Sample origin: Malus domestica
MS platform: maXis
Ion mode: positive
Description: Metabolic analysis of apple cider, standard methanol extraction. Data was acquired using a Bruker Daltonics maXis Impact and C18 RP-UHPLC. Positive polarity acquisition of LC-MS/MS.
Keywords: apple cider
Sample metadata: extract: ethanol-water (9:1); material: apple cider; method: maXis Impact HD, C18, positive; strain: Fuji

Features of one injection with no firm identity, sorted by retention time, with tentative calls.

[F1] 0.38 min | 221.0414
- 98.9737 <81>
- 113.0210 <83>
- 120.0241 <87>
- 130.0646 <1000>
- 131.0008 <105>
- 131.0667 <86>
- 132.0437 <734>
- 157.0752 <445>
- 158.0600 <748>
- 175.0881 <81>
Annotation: Unassigned.

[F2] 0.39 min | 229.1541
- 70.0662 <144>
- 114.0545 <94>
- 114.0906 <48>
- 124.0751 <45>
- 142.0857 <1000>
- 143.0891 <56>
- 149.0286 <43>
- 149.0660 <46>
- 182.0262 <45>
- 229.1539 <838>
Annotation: Tentatively Tmap, CC(C(=O)N1CCCC1C(=O)[O-])[N+](C)(C)C (C11H21N2O3, [M]+). A better scan would help confirm this.
Assigned peaks: 114.0545 = C5H8NO2+ (loss of C6H13NO) | 114.0906 = C6H12NO+ (loss of C5H9NO2) | 124.0751 = C7H10NO+ (loss of C4H11NO2) | 142.0857 = C7H12NO2+ (loss of C4H9NO) | 229.1539 = precursor
Ranked candidates for C11H20N2O3 [M]+: 0.60 Tmap, CC(C(=O)N1CCCC1C(=O)[O-])[N+](C)(C)C | 0.40 not listed

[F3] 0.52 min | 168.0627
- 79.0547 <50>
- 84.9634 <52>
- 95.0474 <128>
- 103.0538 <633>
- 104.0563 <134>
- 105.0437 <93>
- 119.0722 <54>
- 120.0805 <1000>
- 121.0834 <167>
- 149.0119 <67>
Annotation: Composition C6H11NNaO3+; not identified further. This ion alone may not settle the call. Much of the strong signal is not assigned to this ion.
